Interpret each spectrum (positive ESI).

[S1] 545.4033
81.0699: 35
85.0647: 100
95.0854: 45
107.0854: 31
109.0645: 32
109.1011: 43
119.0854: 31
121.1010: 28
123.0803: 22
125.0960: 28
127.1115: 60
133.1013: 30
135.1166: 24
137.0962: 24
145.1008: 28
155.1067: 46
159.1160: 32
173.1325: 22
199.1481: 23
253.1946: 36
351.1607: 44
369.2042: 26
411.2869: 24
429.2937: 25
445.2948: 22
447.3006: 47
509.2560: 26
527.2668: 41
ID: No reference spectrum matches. No formula scored well. Fragments with one fitting formula: 173.1325 C13H17+, 159.1160 C12H15+, 155.1067 C9H15O2+, 145.1008 C11H13+, 137.0962 C9H13O+, 135.1166 C10H15+, 133.1013 C10H13+, 127.1115 C8H15O+, 125.0960 C8H13O+, 123.0803 C8H11O+, 121.1010 C9H13+, 119.0854 C9H11+, 109.1011 C8H13+, 109.0645 C7H9O+, 107.0854 C8H11+, 95.0854 C7H11+, 85.0647 C5H9O+, 81.0699 C6H9+. tR 11.6 min.

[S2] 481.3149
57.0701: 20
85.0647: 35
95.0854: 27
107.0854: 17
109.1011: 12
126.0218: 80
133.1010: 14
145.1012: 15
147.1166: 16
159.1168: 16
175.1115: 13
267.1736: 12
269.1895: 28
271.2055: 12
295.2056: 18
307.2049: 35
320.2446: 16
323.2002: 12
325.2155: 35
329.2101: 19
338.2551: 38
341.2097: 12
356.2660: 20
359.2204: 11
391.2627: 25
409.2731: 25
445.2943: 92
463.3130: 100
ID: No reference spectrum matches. No formula scored well. Losses from the precursor: 2 H2O to 445.2943. Fragments with one fitting formula: 159.1168 C12H15+, 147.1166 C11H15+, 145.1012 C11H13+, 133.1010 C10H13+, 109.1011 C8H13+, 107.0854 C8H11+, 95.0854 C7H11+, 85.0647 C5H9O+, 57.0701 C4H9+. tR 11.6 min.

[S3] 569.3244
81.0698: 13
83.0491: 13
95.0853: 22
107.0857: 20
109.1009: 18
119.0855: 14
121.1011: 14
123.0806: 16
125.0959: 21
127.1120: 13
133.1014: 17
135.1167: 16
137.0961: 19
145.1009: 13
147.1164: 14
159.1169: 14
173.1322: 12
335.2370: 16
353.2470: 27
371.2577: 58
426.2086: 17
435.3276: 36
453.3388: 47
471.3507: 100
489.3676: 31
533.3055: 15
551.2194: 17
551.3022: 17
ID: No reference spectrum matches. No formula scored well. Losses from the precursor: SO3 to 489.3676. Fragments with one fitting formula: 173.1322 C13H17+, 159.1169 C12H15+, 147.1164 C11H15+, 145.1009 C11H13+, 137.0961 C9H13O+, 135.1167 C10H15+, 133.1014 C10H13+, 127.1120 C8H15O+, 125.0959 C8H13O+, 123.0806 C8H11O+, 121.1011 C9H13+, 119.0855 C9H11+, 109.1009 C8H13+, 107.0857 C8H11+, 95.0853 C7H11+, 83.0491 C5H7O+, 81.0698 C6H9+. tR 11.5 min.

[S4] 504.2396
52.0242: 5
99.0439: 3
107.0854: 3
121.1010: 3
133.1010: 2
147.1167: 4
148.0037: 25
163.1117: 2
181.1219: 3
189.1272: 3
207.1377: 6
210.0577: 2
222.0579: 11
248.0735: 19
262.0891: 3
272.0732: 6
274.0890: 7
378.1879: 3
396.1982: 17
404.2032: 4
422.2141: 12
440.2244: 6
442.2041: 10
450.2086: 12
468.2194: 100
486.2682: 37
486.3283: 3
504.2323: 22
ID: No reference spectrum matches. No formula scored well. Losses from the precursor: 2 H2O to 468.2194, 3 H2O to 450.2086. tR 11.5 min.

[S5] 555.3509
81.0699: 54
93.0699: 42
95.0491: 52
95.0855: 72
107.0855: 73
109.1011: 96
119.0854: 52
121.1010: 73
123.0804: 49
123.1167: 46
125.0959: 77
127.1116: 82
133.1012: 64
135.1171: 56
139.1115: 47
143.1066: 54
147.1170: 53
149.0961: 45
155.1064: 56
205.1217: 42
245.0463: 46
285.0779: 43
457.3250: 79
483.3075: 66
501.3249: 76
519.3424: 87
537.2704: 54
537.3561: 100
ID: Likely formula C30H50O9 ([M+H]+, ion C30H51O9+). Likely class: Prenol lipids. tR 11.6 min.
Peaks:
205.1217 C13H17O2+
155.1064 C9H15O2+
149.0961 C10H13O+
147.1170 C11H15+
143.1066 C8H15O2+
139.1115 C9H15O+
135.1171 C10H15+
133.1012 C10H13+
127.1116 C8H15O+
125.0959 C8H13O+
123.1167 C9H15+
123.0804 C8H11O+
121.1010 C9H13+
119.0854 C9H11+
109.1011 C8H13+
107.0855 C8H11+
95.0855 C7H11+
95.0491 C6H7O+
93.0699 C7H9+
81.0699 C6H9+

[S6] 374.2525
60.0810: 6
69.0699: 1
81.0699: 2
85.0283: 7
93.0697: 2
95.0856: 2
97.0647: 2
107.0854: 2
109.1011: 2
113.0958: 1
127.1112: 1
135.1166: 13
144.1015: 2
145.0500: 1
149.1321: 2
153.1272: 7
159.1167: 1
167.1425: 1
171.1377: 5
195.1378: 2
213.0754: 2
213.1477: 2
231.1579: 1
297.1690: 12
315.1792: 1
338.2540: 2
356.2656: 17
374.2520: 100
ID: Likely formula C19H35NO6 ([M+H]+, ion C19H36NO6+). Likely class: Fatty Acyls. tR 11.6 min.
Peaks:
374.2520 C19H36NO6+ (precursor)
315.1792 C16H27O6+ (C3H9N lost)
297.1690 C16H25O5+ (C3H11NO lost)
231.1579 C12H23O4+ (C7H13NO2 lost)
213.1477 C12H21O3+ (C7H15NO3 lost)
195.1378 C12H19O2+ (C7H17NO4 lost)
171.1377 C10H19O2+
167.1425 C11H19O+
159.1167 C12H15+
153.1272 C10H17O+
149.1321 C11H17+
145.0500 C6H9O4+
144.1015 C7H14NO2+
135.1166 C10H15+
127.1112 C8H15O+
113.0958 C7H13O+
109.1011 C8H13+
107.0854 C8H11+
97.0647 C6H9O+
95.0856 C7H11+
93.0697 C7H9+
85.0283 C4H5O2+
81.0699 C6H9+
69.0699 C5H9+
60.0810 C3H10N+

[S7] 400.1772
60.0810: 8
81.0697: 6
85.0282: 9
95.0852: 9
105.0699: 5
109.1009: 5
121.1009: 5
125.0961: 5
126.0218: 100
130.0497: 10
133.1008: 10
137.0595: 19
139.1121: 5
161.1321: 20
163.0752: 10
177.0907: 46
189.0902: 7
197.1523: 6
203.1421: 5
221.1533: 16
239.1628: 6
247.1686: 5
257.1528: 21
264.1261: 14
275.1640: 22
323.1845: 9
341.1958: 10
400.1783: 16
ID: Likely formula C19H29NO6S ([M+H]+, ion C19H30NO6S+). tR 11.6 min.
Ranked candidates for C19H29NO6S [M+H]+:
Cc1cc(O)cc2c1OC(C)(CCCC(C)C(=O)NCCS(=O)(=O)O)CC2 (in silico) (17%)
none of these (83%)
Peaks:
400.1783 C19H30NO6S+ (precursor)
341.1958 C18H29O6+ (CHNS lost)
323.1845 C18H27O5+ (CH3NOS lost)
275.1640 C17H23O3+ (C2H7NO3S lost)
264.1261 C11H22NO4S+ (C8H8O2 lost)
257.1528 C17H21O2+ (C2H9NO4S lost)
247.1686 C16H23O2+ (C3H7NO4S lost)
221.1533 C14H21O2+ (C5H9NO4S lost)
203.1421 C14H19O+ (C5H11NO5S lost)
189.0902 C12H13O2+
177.0907 C11H13O2+
163.0752 C10H11O2+
161.1321 C12H17+
139.1121 C9H15O+
137.0595 C8H9O2+
133.1008 C10H13+
130.0497 C5H8NO3+
126.0218 C2H8NO3S+
125.0961 C8H13O+
121.1009 C9H13+
109.1009 C8H13+
105.0699 C8H9+
95.0852 C7H11+
85.0282 C4H5O2+
81.0697 C6H9+
60.0810 C3H10N+

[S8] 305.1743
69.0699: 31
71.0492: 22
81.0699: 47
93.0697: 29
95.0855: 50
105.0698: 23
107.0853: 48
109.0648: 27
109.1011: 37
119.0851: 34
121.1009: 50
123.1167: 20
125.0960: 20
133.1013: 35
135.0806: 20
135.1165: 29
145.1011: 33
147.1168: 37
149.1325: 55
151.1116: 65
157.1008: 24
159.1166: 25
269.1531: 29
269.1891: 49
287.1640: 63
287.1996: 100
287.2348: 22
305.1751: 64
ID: The ion is C18H25O4+. tR 11.6 min.
Ranked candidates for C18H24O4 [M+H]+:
C=C1CCC(C2CC(=O)OC2=O)C(=O)CCC2C1CC2(C)C (16%)
none of these (84%)
Peaks:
305.1751 C18H25O4+ (precursor)
287.1640 C18H23O3+ (H2O lost)
269.1531 C18H21O2+ (2 H2O lost)
159.1166 C12H15+ (C6H10O4 lost)
157.1008 C12H13+ (C6H12O4 lost)
151.1116 C10H15O+ (C8H10O3 lost)
149.1325 C11H17+ (C7H8O4 lost)
147.1168 C11H15+ (C7H10O4 lost)
145.1011 C11H13+ (C7H12O4 lost)
135.1165 C10H15+ (C8H10O4 lost)
135.0806 C9H11O+ (C9H14O3 lost)
133.1013 C10H13+ (C8H12O4 lost)
125.0960 C8H13O+ (C10H12O3 lost)
123.1167 C9H15+ (C9H10O4 lost)
121.1009 C9H13+ (C9H12O4 lost)
119.0851 C9H11+ (C9H14O4 lost)
109.1011 C8H13+ (C10H12O4 lost)
109.0648 C7H9O+ (C11H16O3 lost)
107.0853 C8H11+ (C10H14O4 lost)
105.0698 C8H9+
95.0855 C7H11+
93.0697 C7H9+
81.0699 C6H9+
71.0492 C4H7O+
69.0699 C5H9+

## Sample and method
Source: Homo sapiens
Preparation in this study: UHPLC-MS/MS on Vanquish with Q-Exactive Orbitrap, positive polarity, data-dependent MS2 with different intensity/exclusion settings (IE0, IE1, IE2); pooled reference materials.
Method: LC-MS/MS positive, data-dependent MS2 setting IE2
Material: meconium
Project: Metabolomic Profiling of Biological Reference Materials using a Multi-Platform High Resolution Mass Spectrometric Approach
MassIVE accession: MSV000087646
